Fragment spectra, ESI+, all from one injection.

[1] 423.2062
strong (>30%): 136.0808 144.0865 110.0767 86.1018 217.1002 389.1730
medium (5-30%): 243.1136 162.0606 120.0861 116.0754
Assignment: No confident match or formula. Observed at 2.8 min.

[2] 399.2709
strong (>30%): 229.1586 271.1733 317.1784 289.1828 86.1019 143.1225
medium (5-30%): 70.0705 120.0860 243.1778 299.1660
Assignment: Unassigned. Observed at 3.4 min.

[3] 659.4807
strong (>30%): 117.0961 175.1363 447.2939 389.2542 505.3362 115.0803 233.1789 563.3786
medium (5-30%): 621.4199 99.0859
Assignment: No annotation. Observed at 8.8 min.

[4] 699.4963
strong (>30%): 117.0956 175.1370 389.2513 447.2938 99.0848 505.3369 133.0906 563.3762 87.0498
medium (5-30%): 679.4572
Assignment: No confident match or formula. Observed at 9.1 min.

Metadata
Source: Mus musculus
Mass spectrometer: impact
Study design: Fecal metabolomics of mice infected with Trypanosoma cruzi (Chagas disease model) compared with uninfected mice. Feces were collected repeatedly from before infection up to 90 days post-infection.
Sample: health: Chagas disease (infected); infection phase: post; material: feces; treatment: Trypanosoma cruzi infection (CL+Luc); extract: 50% methanol; time: day 49 post-infection; latitude and longitude as deposited: 32.84 N, 117.26 W; method: LC-MS C18 positive ESI, maXis Impact
